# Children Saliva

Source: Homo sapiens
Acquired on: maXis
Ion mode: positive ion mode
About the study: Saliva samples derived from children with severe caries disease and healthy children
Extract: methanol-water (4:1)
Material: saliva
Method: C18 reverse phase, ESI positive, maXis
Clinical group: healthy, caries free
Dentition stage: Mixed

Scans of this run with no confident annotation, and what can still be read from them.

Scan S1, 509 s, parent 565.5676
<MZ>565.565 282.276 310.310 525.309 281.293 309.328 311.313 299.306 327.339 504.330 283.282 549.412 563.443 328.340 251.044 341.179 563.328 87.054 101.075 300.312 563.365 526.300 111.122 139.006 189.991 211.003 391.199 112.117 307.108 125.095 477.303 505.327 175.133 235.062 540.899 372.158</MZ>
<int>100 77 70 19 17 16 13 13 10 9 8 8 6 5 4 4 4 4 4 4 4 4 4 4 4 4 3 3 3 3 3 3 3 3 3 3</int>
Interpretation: Best ion formula, uncertain: C36H73N2O2+.

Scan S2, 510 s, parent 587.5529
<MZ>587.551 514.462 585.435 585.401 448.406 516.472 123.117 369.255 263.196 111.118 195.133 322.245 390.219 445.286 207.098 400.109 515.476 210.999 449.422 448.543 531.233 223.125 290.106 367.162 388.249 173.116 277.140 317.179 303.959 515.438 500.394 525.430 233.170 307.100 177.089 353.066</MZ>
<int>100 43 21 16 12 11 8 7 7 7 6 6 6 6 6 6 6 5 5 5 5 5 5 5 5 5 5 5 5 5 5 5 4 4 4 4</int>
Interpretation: Best ion formula, uncertain: C36H72N2NaO2+. Another ion of the same compound would help confirm this.

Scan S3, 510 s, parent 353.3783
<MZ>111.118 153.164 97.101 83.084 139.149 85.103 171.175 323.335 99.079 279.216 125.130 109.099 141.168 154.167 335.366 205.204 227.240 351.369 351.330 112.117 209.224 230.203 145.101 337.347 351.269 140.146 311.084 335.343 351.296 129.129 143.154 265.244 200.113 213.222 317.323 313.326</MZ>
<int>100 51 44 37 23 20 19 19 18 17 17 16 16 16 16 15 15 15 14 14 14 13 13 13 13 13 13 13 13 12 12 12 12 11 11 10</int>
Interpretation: Best ion formula, uncertain: C24H49O+.

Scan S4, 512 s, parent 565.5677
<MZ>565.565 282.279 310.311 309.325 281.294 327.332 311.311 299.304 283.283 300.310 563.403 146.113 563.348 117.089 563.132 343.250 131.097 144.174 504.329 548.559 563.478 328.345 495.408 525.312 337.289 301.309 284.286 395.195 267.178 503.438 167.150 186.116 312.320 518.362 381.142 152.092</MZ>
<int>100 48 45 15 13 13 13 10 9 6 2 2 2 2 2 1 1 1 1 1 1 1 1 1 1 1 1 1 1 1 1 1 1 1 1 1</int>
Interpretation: Likely N-[2-(hexadecanoylamino)ethyl]octadecanamide, CCCCCCCCCCCCCCCCCC(=O)NCCNC(=O)CCCCCCCCCCCCCCC or a close isomer (C36H72N2O2, [M+H]+).
Candidates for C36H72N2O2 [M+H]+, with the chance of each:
  72% N-[2-(hexadecanoylamino)ethyl]octadecanamide, CCCCCCCCCCCCCCCCCC(=O)NCCNC(=O)CCCCCCCCCCCCCCC
  28% other
Assigned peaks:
  281.294 = C18H37N2+
  282.279 = C18H36NO+
  299.304 = C18H39N2O+
  309.325 = C20H41N2+
  310.311 = C20H40NO+
  565.565 = C36H73N2O2+ precursor

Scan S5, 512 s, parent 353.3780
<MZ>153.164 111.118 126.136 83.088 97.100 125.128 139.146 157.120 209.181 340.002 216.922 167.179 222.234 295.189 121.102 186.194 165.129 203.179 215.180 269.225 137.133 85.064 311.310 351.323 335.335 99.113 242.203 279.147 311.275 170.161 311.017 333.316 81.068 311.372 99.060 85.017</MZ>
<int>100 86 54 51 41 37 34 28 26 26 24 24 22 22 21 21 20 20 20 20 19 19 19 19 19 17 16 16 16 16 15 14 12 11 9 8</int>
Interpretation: Best ion formula, uncertain: C24H49O+. Much of the strong signal is not assigned to this ion.

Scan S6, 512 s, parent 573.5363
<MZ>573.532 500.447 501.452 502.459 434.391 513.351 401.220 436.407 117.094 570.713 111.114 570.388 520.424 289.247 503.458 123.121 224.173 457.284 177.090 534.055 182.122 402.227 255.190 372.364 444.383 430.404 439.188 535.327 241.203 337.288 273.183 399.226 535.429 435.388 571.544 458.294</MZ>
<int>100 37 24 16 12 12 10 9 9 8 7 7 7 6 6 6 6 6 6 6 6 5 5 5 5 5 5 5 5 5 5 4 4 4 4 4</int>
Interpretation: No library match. Candidate ion formulas, none certain: C37H69N2O2+ 0.18.

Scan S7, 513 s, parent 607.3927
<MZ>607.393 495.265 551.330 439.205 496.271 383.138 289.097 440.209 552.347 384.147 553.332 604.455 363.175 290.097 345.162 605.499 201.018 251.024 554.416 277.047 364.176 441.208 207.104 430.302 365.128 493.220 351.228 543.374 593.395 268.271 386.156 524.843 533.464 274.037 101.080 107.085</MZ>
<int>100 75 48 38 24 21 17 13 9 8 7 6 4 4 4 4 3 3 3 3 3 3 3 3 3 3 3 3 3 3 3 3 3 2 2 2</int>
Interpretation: Likely formula C38H55O4P ([M+H]+, ion C38H56O4P+). Likely class: Organic phosphoric acids and derivatives.
Candidates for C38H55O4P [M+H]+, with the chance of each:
  20% CC(C)(C)c1ccc(OP(=O)(Oc2ccc(C(C)(C)C)cc2C(C)(C)C)Oc2ccc(C(C)(C)C)cc2C(C)(C)C)cc1 (in silico)
  80% other
Assigned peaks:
  289.097 = C16H18O3P+
  345.162 = C20H26O3P+
  383.138 = C22H24O4P+
  384.147 = C22H25O4P+•
  439.205 = C26H32O4P+
  495.265 = C30H40O4P+
  551.330 = C34H48O4P+ loss of C4H8
  607.393 = C38H56O4P+ precursor

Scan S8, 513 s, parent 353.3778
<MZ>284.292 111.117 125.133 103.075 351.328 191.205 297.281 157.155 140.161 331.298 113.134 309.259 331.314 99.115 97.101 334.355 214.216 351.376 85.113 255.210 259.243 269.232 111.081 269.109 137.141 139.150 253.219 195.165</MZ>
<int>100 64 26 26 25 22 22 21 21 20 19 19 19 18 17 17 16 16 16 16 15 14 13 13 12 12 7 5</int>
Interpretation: Best ion formula, uncertain: C24H49O+. A better scan would help confirm this. Much of the strong signal is not assigned to this ion.

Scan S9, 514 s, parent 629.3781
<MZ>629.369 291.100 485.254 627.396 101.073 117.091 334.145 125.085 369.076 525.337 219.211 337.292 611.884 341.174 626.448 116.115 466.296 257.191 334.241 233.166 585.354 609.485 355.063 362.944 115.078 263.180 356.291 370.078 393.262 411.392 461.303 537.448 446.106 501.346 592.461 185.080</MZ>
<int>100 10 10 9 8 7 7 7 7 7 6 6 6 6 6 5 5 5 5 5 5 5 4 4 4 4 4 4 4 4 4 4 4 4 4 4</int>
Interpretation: Best ion formula, uncertain: C38H55NaO4P+. Another ion of the same compound would help confirm this.

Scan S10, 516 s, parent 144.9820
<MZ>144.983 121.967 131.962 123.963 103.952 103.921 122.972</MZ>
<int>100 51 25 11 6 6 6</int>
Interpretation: Reads as inorganic or metal-containing ion.

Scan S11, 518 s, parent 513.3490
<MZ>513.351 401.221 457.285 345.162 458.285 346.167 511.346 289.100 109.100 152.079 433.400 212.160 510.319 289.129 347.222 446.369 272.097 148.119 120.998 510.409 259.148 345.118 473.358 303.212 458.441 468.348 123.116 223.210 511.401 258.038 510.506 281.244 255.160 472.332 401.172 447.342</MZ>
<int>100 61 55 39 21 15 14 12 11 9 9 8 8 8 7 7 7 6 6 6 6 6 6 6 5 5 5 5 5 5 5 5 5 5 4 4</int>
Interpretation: Best ion formula, uncertain: C32H50O3P+.
Candidates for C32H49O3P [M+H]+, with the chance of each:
  10% CC(C)COp1oc2c(C(C)(C)C)cc(C(C)(C)C)cc2c2cc(C(C)(C)C)cc(C(C)(C)C)c2o1
  90% other
Assigned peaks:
  109.100 = C8H13+
  123.116 = C9H15+
  259.148 = C20H19+
  289.100 = C16H18O3P+
  303.212 = C23H27+
  345.162 = C20H26O3P+
  401.221 = C24H34O3P+
  457.285 = C28H42O3P+ loss of C4H8

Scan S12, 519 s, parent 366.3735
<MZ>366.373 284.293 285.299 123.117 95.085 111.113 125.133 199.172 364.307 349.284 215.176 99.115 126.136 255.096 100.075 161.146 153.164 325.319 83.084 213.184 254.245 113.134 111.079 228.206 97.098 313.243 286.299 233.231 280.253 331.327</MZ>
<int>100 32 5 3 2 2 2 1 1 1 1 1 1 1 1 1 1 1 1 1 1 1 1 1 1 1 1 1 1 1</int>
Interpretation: Tentatively N-cyclohexyloctadecanamide, CCCCCCCCCCCCCCCCCC(=O)NC1CCCCC1 or a related isomer (C24H47NO, [M+H]+).
Candidates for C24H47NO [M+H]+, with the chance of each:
  61% N-cyclohexyloctadecanamide, CCCCCCCCCCCCCCCCCC(=O)NC1CCCCC1
  39% other
Assigned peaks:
  95.085 = C7H11+
  123.117 = C9H15+
  125.133 = C9H17+
  284.293 = C18H38NO+ loss of C6H10
  366.373 = C24H48NO+ precursor

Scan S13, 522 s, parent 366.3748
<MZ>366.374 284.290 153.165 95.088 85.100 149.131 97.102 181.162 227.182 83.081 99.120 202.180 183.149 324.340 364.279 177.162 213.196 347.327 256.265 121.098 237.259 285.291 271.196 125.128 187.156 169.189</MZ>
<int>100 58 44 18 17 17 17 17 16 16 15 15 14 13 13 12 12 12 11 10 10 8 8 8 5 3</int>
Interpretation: Best ion formula, uncertain: C24H48NO+. A better scan would help confirm this.

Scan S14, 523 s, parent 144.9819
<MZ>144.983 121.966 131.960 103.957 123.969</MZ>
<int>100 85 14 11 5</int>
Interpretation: Reads as inorganic or metal-containing ion.

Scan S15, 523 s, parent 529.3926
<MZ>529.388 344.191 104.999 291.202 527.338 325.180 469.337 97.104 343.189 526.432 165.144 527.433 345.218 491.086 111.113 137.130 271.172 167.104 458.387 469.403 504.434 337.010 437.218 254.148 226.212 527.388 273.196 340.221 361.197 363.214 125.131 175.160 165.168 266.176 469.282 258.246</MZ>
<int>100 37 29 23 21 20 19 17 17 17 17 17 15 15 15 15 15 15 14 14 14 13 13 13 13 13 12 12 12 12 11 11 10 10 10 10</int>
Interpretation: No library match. Formula: undetermined. By mass alone: 125.131 C9H17+.
